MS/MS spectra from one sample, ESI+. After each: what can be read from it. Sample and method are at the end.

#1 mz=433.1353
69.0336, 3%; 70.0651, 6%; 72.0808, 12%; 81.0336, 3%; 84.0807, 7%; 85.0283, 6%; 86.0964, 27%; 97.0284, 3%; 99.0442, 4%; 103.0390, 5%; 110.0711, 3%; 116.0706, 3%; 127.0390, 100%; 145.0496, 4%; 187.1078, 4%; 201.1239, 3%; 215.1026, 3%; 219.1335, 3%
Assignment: Small ions: 103.0390 C4H7O3+, 86.0964 C5H12N+, 85.0283 C4H5O2+, 84.0807 C5H10N+, 72.0808 C4H10N+, 70.0651 C4H8N+. Commonly read as 86.0964 (leucine or isoleucine immonium), though other structures fit. Candidate ion formulas, none certain: C19H21N4O8+ (100% of fragment height). Retention time: 3.5 min.

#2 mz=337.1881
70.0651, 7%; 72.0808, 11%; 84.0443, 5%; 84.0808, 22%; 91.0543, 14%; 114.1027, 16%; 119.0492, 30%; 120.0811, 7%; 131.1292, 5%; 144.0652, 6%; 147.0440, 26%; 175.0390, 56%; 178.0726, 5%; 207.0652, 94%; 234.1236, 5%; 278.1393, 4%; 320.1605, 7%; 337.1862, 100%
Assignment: [M+H]+ of C16H24N4O4; probably Sinapoylagmatine, COc1cc(C=CC(=O)NCCCCN=C(N)N)cc(OC)c1O or a near isomer. Retention time: 3.6 min.
Candidates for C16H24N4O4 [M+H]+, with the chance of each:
  35% Sinapoylagmatine, COc1cc(C=CC(=O)NCCCCN=C(N)N)cc(OC)c1O
  65% other
Peak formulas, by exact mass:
  70.0651 C4H8N+
  72.0808 C4H10N+
  84.0443 C4H6NO+
  84.0808 C5H10N+
  91.0543 C7H7+
  114.1027 C5H12N3+
  119.0492 C8H7O+
  120.0811 C8H10N+
  131.1292 C5H15N4+
  144.0652 C6H10NO3+
  147.0440 C9H7O2+
  175.0390 C10H7O3+
  207.0652 C11H11O4+
  234.1236 C12H16N3O2+
  278.1393 C15H20NO4+
  320.1605 C16H22N3O4+
  337.1862 C16H25N4O4+ (precursor)

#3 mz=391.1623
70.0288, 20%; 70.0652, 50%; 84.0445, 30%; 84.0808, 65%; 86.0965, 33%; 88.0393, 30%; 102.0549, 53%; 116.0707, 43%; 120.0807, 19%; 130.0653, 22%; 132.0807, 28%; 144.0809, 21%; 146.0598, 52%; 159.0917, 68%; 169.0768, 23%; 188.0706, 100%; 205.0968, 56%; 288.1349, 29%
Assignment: Small ions: 159.0917 C10H11N2+, 144.0809 C10H10N+, 132.0807 C9H10N+, 130.0653 C9H8N+, 120.0807 C8H10N+, 116.0707 C5H10NO2+, 102.0549 C4H8NO2+, 88.0393 C3H6NO2+, 86.0965 C5H12N+, 84.0808 C5H10N+, 84.0445 C4H6NO+, 70.0652 C4H8N+, 70.0288 C3H4NO+. Commonly read as 159.0917 (tryptophan immonium), 130.0653 (indole methylene), 120.0807 (phenylalanine immonium), though other structures fit. Candidate ion formulas, none certain: C18H23N4O6+ (100% of fragment height). Retention time: 3.6 min.

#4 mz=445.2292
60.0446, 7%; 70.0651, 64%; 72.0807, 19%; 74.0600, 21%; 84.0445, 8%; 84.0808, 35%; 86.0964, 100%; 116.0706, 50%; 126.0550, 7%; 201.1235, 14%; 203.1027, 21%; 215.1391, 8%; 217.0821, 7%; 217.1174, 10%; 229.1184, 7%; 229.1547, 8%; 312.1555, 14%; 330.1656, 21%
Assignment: Likely formula C19H32N4O8 ([M+H]+, ion C19H33N4O8+). Retention time: 3.6 min.
Peak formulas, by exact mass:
  60.0446 C2H6NO+
  70.0651 C4H8N+
  72.0807 C4H10N+
  74.0600 C3H8NO+
  84.0445 C4H6NO+
  84.0808 C5H10N+
  86.0964 C5H12N+
  116.0706 C5H10NO2+
  126.0550 C6H8NO2+
  201.1235 C9H17N2O3+
  203.1027 C8H15N2O4+
  215.1391 C10H19N2O3+
  217.0821 C8H13N2O5+
  217.1174 C9H17N2O4+
  229.1184 C10H17N2O4+
  229.1547 C11H21N2O3+
  312.1555 C14H22N3O5+
  330.1656 C14H24N3O6+

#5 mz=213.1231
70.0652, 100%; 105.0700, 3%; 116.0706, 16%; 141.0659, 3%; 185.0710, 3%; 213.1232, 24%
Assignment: [M+H]+ of C10H16N2O3; a weak lead is Pro-Pro, O=C(O)C1CCCN1C(=O)C1CCCN1 or something close to it. Retention time: 3.7 min.
Candidates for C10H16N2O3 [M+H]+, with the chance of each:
  61% Pro-Pro, O=C(O)C1CCCN1C(=O)C1CCCN1
  39% other
Peak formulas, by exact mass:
  70.0652 C4H8N+
  116.0706 C5H10NO2+
  213.1232 C10H17N2O3+ (precursor)

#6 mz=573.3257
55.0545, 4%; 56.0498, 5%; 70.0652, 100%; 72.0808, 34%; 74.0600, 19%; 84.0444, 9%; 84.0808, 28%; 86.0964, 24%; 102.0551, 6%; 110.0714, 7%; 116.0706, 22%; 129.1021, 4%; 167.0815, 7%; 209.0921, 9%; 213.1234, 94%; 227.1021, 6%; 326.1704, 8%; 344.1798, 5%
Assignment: Likely formula C25H41N5O9 ([M+NH4]+, ion C25H45N6O9+). Retention time: 3.7 min.
Peak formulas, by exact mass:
  55.0545 C4H7+
  56.0498 C3H6N+
  70.0652 C4H8N+
  72.0808 C4H10N+
  74.0600 C3H8NO+
  84.0444 C4H6NO+
  84.0808 C5H10N+
  86.0964 C5H12N+
  102.0551 C4H8NO2+
  110.0714 C5H8N3+
  116.0706 C5H10NO2+
  167.0815 C8H11N2O2+
  209.0921 C10H13N2O3+
  213.1234 C10H17N2O3+
  227.1021 C10H15N2O4+
  326.1704 C15H24N3O5+

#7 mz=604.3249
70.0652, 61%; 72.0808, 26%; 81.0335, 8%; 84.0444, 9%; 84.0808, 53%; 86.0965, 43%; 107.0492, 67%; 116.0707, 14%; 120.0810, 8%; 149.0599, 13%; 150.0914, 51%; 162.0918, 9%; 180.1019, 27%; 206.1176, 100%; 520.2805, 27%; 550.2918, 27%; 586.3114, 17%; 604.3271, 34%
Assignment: Mass differences fit H2O to 586.3114, 3 H2O to 550.2918. Small ions: 120.0810 C8H10N+, 116.0707 C5H10NO2+, 86.0965 C5H12N+, 84.0808 C5H10N+, 84.0444 C4H6NO+, 72.0808 C4H10N+, 70.0652 C4H8N+. Commonly read as 86.0965 (leucine or isoleucine immonium), 84.0808 (lysine or pipecolate immonium), 70.0652 (proline immonium), though other structures fit. Candidate ion formulas, none certain: C31H46N3O9+ (100% of fragment height). Retention time: 3.8 min.

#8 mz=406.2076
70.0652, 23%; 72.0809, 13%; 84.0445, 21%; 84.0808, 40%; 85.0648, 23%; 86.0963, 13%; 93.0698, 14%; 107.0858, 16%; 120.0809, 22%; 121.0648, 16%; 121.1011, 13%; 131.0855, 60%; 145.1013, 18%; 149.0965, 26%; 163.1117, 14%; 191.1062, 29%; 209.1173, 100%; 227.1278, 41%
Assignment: The ion is C18H32NO9+. This scan alone may not settle the call. Retention time: 3.9 min.
Peak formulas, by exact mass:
  85.0648 C5H9O+
  93.0698 C7H9+
  107.0858 C8H11+
  121.0648 C8H9O+
  121.1011 C9H13+
  131.0855 C10H11+
  145.1013 C11H13+
  149.0965 C10H13O+
  163.1117 C11H15O+
  191.1062 C12H15O2+
  209.1173 C12H17O3+
  227.1278 C12H19O4+

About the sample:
Organism or sample type: Mus musculus
Acquired on: Q Exactive
Material: feces
Strain: C57BL/6J
Method: Q Exactive
Study: Hyperglycemic Gut Antibiotic Resilience
